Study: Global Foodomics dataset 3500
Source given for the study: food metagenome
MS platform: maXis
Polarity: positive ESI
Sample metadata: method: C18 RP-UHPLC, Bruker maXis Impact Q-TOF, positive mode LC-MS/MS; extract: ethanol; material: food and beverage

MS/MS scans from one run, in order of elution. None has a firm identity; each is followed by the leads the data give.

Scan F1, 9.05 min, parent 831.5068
184.0748;270
259.2067;191 [C18H27O+]
313.2750;378 [C19H37O3+]
315.2323;205 [C21H31O2+]
519.2945;162
571.4727;1000 [C37H63O4+]
572.4749;283
573.4875;197 [C37H65O4+]
591.3090;166 [C25H52O13P+]
734.4218;148
783.4678;213
784.4780;157
811.4944;266
829.5099;616
Call: Best ion formula, uncertain: C43H76O13P+. A better scan would help confirm this. (p = 0.51)

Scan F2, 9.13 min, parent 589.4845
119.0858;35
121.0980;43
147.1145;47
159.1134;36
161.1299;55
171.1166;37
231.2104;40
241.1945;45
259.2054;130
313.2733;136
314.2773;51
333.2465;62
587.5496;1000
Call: Best ion formula, uncertain: C37H65O5+. Some main peaks are unassigned, so the spectrum may be mixed.

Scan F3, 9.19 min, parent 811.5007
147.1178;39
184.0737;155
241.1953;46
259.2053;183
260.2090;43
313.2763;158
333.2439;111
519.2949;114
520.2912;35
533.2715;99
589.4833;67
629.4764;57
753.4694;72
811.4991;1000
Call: Unknown.

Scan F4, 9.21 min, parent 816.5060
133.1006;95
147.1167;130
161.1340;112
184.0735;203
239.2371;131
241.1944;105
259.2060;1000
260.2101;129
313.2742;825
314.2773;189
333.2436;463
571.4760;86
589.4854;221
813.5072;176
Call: Low-mass fragments fit 147.1167 C11H15+, 133.1006 C10H13+.

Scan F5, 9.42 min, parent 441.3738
95.0846;55 [C7H11+]
109.1030;52
135.1173;83 [C10H15+]
149.0948;82 [C10H13O+]
177.1643;103 [C13H21+]
233.1886;118 [C16H25O+]
287.2354;135 [C20H31O+]
288.2416;100
441.3739;1000 [C30H49O2+ precursor]
Call: Likely formula C30H48O2 ([M+H]+, ion C30H49O2+). Likely class: Prenol lipids. (p = 0.86).
Possible structures for C30H48O2 [M+H]+ (probability): 11-oxo-beta-amyrin, CC1(C)CCC2(C)CCC3(C)C(=CC(=O)C4C5(C)CCC(O)C(C)(C)C5CCC43C)C2C1 0.41; 11-oxo-alpha-amyrin, CC1CCC2(C)CCC3(C)C(=CC(=O)C4C5(C)CCC(O)C(C)(C)C5CCC43C)C2C1C 0.12; other 0.47

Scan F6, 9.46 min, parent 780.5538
146.9816;107
184.0736;1000 [C5H15NO4P+]
195.0024;216
591.4402;57
721.4745;40
722.4891;40
723.5016;43
763.4521;73
764.4581;35
780.5515;79 [C44H79NO8P+ precursor]
Call: Likely formula C44H78NO8P ([M+H]+, ion C44H79NO8P+). (p = 0.86)

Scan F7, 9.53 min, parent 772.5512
109.1007;62 [C8H13+]
184.0736;1000 [C5H15NO4P+]
185.0767;80
195.0036;524 [C5H8O6P+]
259.2090;66
261.2223;120 [C18H29O+]
335.2591;432 [C21H35O3+]
336.2581;53
337.2782;48
575.5060;53
754.5372;62 [C42H77NO8P+]
755.5372;56
769.5016;136
770.5226;79
Call: Likely formula C42H78NO9P ([M+H]+, ion C42H79NO9P+). (p = 0.86)

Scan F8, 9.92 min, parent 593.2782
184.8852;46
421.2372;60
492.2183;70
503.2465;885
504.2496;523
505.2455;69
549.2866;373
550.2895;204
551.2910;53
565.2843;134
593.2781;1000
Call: Precursor loses CO to 565.2843, CO2 to 549.2866.

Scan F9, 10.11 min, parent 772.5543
121.1011;64 [C9H13+]
133.1014;60 [C10H13+]
149.1328;65 [C11H17+]
184.0737;1000 [C5H15NO4P+]
195.0034;79
259.2040;60 [C18H27O+]
261.2232;217
333.2426;90 [C21H33O3+]
335.2584;952 [C21H35O3+]
336.2636;153
337.2773;65
613.4878;191
757.5401;61
772.5529;112 [C42H79NO9P+ precursor]
Call: Probably PC 34:3;O, C42H78NO9P, as [M+H]+. A better scan would help confirm this. (p = 0.84)

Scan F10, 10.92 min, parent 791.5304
216.9266;26
295.8996;20
317.8786;31
511.2942;99 [C26H44N2O6P+]
512.2924;34 [C27H45O7P+•]
535.2859;150 [C26H45N2NaO6P+]
536.2926;30
611.4608;19
615.4948;37
616.5006;41
791.5297;1000 [C42H77N2NaO8P+ precursor]
Call: Best ion formula, uncertain: C42H77N2NaO8P+. This ion alone may not settle the call. (p = 0.67)

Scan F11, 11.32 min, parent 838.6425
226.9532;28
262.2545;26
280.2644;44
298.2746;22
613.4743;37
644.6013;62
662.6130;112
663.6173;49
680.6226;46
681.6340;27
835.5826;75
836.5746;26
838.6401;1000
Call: Best ion formula, uncertain: C46H89NNaO10+. This ion alone may not settle the call.

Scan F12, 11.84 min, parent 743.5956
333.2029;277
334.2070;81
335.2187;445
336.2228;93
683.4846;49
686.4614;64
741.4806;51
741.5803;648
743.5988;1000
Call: Best ion formula, uncertain: C48H80NaO4+.

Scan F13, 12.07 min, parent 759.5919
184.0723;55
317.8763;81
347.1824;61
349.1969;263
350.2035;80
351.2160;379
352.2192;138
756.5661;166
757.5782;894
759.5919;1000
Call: Formula candidates: C43H84O8P+ (93% of fragment height); C50H79O5+ (93% of fragment height).

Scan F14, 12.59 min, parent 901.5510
545.2194;151 [C33H29N4O4+]
546.2216;65
563.2241;51 [C33H31N4O5+]
573.2119;73 [C34H29N4O5+]
605.2397;1000 [C35H33N4O6+]
606.2402;467
607.2460;70
622.2430;48
623.2520;296 [C35H35N4O7+]
624.2548;143
625.2626;47 [C35H37N4O7+]
761.6021;83
762.6082;80
901.5382;44 [C55H73N4O7+ precursor]
Call: Tentatively C=Cc1c(C)c2cc3nc(c4c5[nH]c(cc6nc(cc1[nH]2)C(C=O)=C6CC)c(C)c5C(=O)C4(O)C(=O)OC)C(CCC(=O)OCC=C(C)CCCC(C)CCCC(C)CCCC(C)C)C3C or a related isomer (C55H72N4O7, [M+H]+). Likely class: Tetrapyrroles and derivatives. (p = 0.52).
Possible structures for C55H72N4O7 [M+H]+ (probability): C=Cc1c(C)c2cc3nc(c4c5[nH]c(cc6nc(cc1[nH]2)C(C=O)=C6CC)c(C)c5C(=O)C4(O)C(=O)OC)C(CCC(=O)OCC=C(C)CCCC(C)CCCC(C)CCCC(C)C)C3C 0.52; other 0.48

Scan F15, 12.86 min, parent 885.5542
547.2333;712 [C33H31N4O4+]
548.2392;250
549.2481;49 [C33H33N4O4+]
579.2610;53 [C34H35N4O5+]
606.2478;272 [C35H34N4O6+•]
607.2553;1000 [C35H35N4O6+]
608.2586;349
609.2587;86
857.5610;49 [C54H73N4O5+]
885.5539;545 [C55H73N4O6+ precursor]
Call: Likely formula C55H72N4O6 ([M+H]+, ion C55H73N4O6+). (p = 0.90).
Possible structures for C55H72N4O6 [M+H]+ (probability): C=CC1=C(C)C2=NC1=CC1=NC(=C(CC)C1=CO)C=c1[nH]c3c(c1C)C(=O)C(C(=O)OC)C=3C1=NC(=C2)C(C)C1CCC(=O)OCC=C(C)CCCC(C)CCCC(C)CCCC(C)C 0.30; C=CC1=C(C)C2=NC1=CC1=NC(=CC3=NC4=C(C5=NC(=C2)C(C)C5CCC(=O)OCC=C(C)CCCC(C)CCCC(C)CCCC(C)C)C(O)(C(=O)OC)C(=O)C4=C3C)C(CC)=C1C 0.07; C=CC1=C2C=C3N=C(C=c4[nH]c5c(c4C)C(=O)C(C(=O)OC)C=5C4=NC(=CC(=N2)C1=CO)C(C)C4CCC(=O)OCC=C(C)CCCC(C)CCCC(C)CCCC(C)C)C(CC)=C3C 0.04; other 0.59

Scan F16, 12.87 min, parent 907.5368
553.2218;1000
554.2249;381
555.2280;85
597.2136;89 [C34H30N4NaO5+]
598.2133;50
628.2303;39
629.2373;437
630.2397;253 [C35H35N4NaO6+•]
631.2421;48
907.5383;325 [C55H72N4NaO6+ precursor]
Call: Best ion formula, uncertain: C55H72N4NaO6+. (p = 0.51).
Possible structures for C55H72N4O6 [M+Na]+ (probability): Pheophytin-b, C=Cc1c(C)c2cc3nc(c4c5[nH]c(cc6nc(cc1[nH]2)C(C=O)=C6CC)c(C)c5C(=O)C4C(=O)OC)C(CCC(=O)OCC=C(C)CCCC(C)CCCC(C)CCCC(C)C)C3C 0.12; other 0.88
